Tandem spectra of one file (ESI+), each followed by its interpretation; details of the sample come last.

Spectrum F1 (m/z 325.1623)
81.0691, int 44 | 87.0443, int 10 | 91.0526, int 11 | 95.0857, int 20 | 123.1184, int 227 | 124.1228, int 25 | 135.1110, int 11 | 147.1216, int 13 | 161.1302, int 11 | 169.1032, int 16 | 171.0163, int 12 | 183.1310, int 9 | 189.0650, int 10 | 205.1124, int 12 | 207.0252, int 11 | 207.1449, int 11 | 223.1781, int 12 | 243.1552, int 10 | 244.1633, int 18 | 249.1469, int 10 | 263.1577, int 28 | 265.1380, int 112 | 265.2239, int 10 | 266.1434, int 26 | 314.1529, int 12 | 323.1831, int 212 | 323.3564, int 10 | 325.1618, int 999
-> Best ion formula, uncertain: C15H26NaO6+. A better scan would help confirm this. tR 5.0 min.

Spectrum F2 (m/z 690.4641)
89.0599, int 60 <C4H9O2+ (*CCOCCO)> | 133.0860, int 76 | 171.1381, int 849 <C10H19O2+ (*CCOC(=O)CCCCCCC)> | 172.1410, int 106 | 673.4383, int 152 <C32H65O14+ (loss of NH3)> | 674.4393, int 59 | 690.4642, int 999 <C32H68NO14+ (precursor)>
-> [M+NH4]+ of C32H64O14, probably CCCCCCCC(=O)OCCOCCOCCOCCOCCOCCOCCOCCOCCOCCOCCOCCO. Likely class: Fatty Acyls. (p = 0.78). tR 5.0 min.
Chance of each structure for C32H64O14 [M+NH4]+: CCCCCCCC(=O)OCCOCCOCCOCCOCCOCCOCCOCCOCCOCCOCCOCCO, p=78%; other, p=22%

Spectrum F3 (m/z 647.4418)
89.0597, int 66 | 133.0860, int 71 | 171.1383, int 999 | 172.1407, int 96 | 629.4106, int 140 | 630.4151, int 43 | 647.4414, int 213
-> Low-mass fragments fit 171.1383 C10H19O2+, 89.0597 C4H9O2+. tR 5.0 min.

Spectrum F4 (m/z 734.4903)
89.0597, int 60 <C4H9O2+ (*CCOCCO)> | 133.0861, int 84 | 171.1380, int 857 <C10H19O2+ (*CCOC(=O)CCCCCCC)> | 172.1408, int 84 | 717.4659, int 99 <C34H69O15+ (loss of NH3)> | 718.4575, int 40 <C33H68NO15+ (loss of CH4)> | 734.4909, int 999 <C34H72NO15+ (precursor)>
-> [M+NH4]+ of C34H68O15, probably CCCCCCCC(=O)OCCOCCOCCOCCOCCOCCOCCOCCOCCOCCOCCOCCOCCO. Likely class: Fatty Acyls. (p = 0.74). tR 5.0 min.
Chance of each structure for C34H68O15 [M+NH4]+: CCCCCCCC(=O)OCCOCCOCCOCCOCCOCCOCCOCCOCCOCCOCCOCCOCCO, p=74%; CCCCC(CC)C(=O)OCCOCCOCCOCCOCCOCCOCCOCCOCCOCCOCCOCCOCCO, p=4%; other, p=22%

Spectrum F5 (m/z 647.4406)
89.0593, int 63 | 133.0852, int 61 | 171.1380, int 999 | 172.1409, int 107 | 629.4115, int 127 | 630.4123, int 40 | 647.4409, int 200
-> Formula candidates: C40H59N2O5+, score 0.36. Low-mass fragments fit 171.1380 C10H19O2+, 89.0593 C4H9O2+. tR 5.0 min.

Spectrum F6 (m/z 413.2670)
89.0610, int 16 | 127.1117, int 14 <C8H15O+> | 133.0867, int 6 | 171.1387, int 133 <C10H19O2+> | 172.1382, int 9 | 207.1318, int 9 | 230.9521, int 5 | 251.1537, int 6 | 393.2646, int 6 | 401.7578, int 11 | 410.7651, int 14 | 411.2088, int 13 | 411.2700, int 13 | 413.2653, int 999 <C24H38NaO4+ (precursor)>
-> C24H38NaO4+; most likely C24H38O4 as [M+Na]+. No structure assigned. A better scan would help confirm this. (p = 0.78). tR 5.0 min.
Chance of each structure for C24H38O4 [M+Na]+: Apocholic acid, CC(CCC(=O)O)C1CCC2=C3CCC4CC(O)CCC4(C)C3CC(O)C21C, p=34%; other, p=66%

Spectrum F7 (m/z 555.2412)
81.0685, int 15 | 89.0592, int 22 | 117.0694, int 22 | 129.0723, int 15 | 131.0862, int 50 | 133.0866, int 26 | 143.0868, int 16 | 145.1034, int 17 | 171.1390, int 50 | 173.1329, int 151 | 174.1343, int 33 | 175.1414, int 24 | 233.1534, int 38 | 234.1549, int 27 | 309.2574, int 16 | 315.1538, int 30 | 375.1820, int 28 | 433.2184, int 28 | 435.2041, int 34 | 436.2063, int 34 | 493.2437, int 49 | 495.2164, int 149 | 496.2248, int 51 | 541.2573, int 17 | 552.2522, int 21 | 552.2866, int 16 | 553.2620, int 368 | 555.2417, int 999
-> Best ion formula, uncertain: C25H40NaO12+. This ion alone may not settle the call. tR 5.1 min.

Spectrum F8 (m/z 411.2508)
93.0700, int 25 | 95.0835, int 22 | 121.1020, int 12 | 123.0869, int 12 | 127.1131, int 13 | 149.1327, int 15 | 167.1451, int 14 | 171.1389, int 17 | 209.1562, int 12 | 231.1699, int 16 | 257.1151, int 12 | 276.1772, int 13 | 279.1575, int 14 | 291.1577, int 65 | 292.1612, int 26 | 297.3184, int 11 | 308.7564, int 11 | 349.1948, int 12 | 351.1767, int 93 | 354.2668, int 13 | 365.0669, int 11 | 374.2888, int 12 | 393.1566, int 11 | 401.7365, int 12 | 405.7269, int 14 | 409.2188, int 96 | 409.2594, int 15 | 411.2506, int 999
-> Best ion formula, uncertain: C24H36NaO4+. tR 5.1 min.

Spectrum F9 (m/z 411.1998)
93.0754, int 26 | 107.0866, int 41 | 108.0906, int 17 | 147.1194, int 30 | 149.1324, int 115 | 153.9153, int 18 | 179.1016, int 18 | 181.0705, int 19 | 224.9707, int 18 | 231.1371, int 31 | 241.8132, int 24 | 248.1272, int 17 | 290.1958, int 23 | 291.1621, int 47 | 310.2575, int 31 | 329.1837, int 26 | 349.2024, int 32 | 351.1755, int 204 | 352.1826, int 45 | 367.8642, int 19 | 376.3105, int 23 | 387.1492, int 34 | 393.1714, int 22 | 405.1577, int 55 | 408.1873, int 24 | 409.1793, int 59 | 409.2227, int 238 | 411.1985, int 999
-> Best ion formula, uncertain: C19H32NaO8+. tR 5.1 min.

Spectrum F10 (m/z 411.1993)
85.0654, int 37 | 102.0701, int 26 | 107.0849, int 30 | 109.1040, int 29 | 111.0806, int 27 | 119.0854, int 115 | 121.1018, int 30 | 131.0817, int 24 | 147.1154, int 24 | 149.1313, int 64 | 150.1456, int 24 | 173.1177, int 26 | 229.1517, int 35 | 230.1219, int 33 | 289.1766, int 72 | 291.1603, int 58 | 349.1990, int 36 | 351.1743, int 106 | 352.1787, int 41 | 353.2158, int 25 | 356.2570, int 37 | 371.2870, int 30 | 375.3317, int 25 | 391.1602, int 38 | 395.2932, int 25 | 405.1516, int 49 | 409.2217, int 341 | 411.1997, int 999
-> Best ion formula, uncertain: C19H32NaO8+. tR 5.2 min.

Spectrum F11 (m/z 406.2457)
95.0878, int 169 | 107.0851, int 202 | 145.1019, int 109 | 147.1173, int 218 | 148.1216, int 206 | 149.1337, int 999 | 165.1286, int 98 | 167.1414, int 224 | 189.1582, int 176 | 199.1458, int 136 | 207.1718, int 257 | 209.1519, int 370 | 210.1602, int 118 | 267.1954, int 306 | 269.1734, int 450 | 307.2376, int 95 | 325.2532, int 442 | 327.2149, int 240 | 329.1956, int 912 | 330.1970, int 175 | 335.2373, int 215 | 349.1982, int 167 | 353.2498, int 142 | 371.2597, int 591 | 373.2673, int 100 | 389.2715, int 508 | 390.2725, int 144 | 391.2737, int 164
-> C19H36NO8+; most likely C19H32O8 as [M+NH4]+. No structure assigned. tR 5.2 min.

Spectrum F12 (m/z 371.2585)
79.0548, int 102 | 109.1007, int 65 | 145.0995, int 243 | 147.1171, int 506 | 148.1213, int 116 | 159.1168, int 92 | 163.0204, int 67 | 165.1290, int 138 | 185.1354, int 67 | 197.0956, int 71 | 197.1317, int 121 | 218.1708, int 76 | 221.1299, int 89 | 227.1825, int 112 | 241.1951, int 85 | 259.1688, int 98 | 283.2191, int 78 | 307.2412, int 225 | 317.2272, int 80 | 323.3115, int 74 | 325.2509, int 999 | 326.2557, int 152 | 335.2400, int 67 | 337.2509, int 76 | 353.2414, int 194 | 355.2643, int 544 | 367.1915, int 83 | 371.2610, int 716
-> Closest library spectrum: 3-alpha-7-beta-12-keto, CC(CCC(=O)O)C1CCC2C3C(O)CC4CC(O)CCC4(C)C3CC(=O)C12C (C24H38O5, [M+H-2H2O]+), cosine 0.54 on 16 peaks; too weak to name it. Formula candidates: C24H35O3+, score 0.85. Assuming C24H35O3+: fragments: 325.2509 C23H33O+, 317.2272 C24H29+, 307.2412 C23H31+, 259.1688 C17H23O2+, 241.1951 C18H25+, 197.1317 C15H17+, 197.0956 C14H13O+, 159.1168 C12H15+, 147.1171 C11H15+, 109.1007 C8H13+, 79.0548 C6H7+. Precursor loses CH2O2 to 325.2509, CH2O2 + H2O to 307.2412. tR 5.2 min.

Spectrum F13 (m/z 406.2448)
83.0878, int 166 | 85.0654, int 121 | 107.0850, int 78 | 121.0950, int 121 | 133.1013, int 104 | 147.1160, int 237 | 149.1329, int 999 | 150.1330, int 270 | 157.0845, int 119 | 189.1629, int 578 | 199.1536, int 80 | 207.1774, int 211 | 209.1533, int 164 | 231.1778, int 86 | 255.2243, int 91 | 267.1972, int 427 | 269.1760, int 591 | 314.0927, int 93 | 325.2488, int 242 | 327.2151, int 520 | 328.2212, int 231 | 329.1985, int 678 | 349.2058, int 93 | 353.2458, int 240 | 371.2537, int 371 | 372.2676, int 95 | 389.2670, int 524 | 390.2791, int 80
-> Composition C19H36NO8+; not identified further. A better scan would help confirm this. tR 5.2 min.

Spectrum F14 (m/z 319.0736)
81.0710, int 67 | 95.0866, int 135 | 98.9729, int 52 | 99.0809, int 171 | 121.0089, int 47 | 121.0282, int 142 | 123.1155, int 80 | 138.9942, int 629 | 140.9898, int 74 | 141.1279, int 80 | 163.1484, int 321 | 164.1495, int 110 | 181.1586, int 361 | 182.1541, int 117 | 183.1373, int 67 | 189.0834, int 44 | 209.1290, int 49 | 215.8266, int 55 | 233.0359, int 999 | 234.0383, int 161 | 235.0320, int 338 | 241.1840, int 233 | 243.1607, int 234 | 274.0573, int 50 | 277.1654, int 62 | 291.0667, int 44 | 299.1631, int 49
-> [M+H]+ of C17H15ClO4; best candidate, uncertain: Fenofibric acid, CC(C)(Oc1ccc(C(=O)c2ccc(Cl)cc2)cc1)C(=O)O. tR 5.2 min.

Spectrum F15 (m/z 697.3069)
93.0746, int 79 | 103.0416, int 77 | 169.1057, int 85 | 177.1111, int 65 <C8H17O4+> | 187.1639, int 63 | 195.1165, int 65 <C15H15+> | 197.1443, int 62 | 241.0866, int 62 <C15H13O3+> | 241.1773, int 60 <C12H26NaO3+> | 255.1734, int 224 <C18H23O+> | 256.1776, int 120 <C16H25NaO+•> | 283.0364, int 62 | 376.7044, int 69 | 453.3154, int 63 <C24H46NaO6+> | 454.1955, int 67 | 457.2218, int 107 | 517.2533, int 122 | 518.2556, int 62 | 519.2498, int 76 | 557.2891, int 79 <C26H46NaO11+ (loss of C6H4O4)> | 577.2574, int 111 <C28H42NaO11+ (loss of C4H8O4)> | 578.2565, int 162 | 637.2869, int 189 <C32H45O13+ (loss of H5NaO2)> | 638.2930, int 116 | 694.4089, int 72 | 695.3035, int 77 | 695.4147, int 113 | 697.3060, int 999 <C32H50NaO15+ (precursor)>
-> Best ion formula, uncertain: C32H50NaO15+. A better scan would help confirm this. (p = 0.78). tR 5.2 min.

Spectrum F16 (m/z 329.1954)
81.0709, int 70 | 93.0716, int 166 | 95.0874, int 72 | 105.0693, int 41 <C8H9+> | 107.0860, int 248 <C8H11+> | 121.1025, int 107 | 149.1320, int 999 <C11H17+ (loss of C6H12O6)> | 150.1356, int 84 | 163.1468, int 45 <C12H19+ (loss of C5H10O6)> | 167.0904, int 75 <C6H15O5+ (loss of C11H14O)> | 167.1437, int 62 <C11H19O+ (loss of C6H10O5)> | 169.1189, int 45 | 189.1653, int 127 | 190.1673, int 58 | 329.1976, int 51 <C17H29O6+ (precursor)>
-> C17H29O6+; most likely C17H28O6 as [M+H]+. No structure assigned. A better scan would help confirm this. (p = 0.88). tR 5.2 min.

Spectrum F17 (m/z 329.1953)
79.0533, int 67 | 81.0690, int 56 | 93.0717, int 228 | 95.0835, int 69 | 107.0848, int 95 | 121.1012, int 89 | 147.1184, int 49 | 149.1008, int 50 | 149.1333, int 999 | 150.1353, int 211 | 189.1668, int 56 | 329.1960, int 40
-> Composition C17H29O6+; not identified further. A better scan would help confirm this. tR 5.2 min.

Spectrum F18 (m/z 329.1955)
79.0544, int 63 <C6H7+> | 81.0709, int 53 | 83.0856, int 86 <C6H11+> | 93.0699, int 115 <C7H9+> | 99.1029, int 41 | 107.0854, int 189 <C8H11+> | 121.1010, int 191 <C9H13+> | 149.1323, int 999 <C11H17+ (loss of C6H12O6)> | 150.1375, int 125 | 209.1533, int 41 <C13H21O2+ (loss of C4H8O4)>
-> C17H29O6+; most likely C17H28O6 as [M+H]+. No structure assigned. Likely class: Carboxylic acids and derivatives. (p = 0.88). tR 5.3 min.

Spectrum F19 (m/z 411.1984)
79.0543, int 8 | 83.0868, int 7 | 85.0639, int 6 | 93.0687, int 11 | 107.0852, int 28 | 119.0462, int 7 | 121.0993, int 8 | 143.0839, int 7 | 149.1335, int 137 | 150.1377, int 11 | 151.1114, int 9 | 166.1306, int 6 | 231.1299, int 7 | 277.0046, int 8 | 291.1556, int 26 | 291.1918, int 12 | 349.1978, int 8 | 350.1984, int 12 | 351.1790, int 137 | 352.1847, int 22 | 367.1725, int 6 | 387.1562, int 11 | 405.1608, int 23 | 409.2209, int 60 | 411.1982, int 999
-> C19H32NaO8+; most likely C19H32O8 as [M+Na]+. No structure assigned. tR 5.3 min.

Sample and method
Source: Homo sapiens
MS platform: maXis
Study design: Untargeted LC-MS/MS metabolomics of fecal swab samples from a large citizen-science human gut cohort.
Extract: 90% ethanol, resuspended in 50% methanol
Material: feces
Data set: AmericanGut3K dataset
Keywords: Fecal
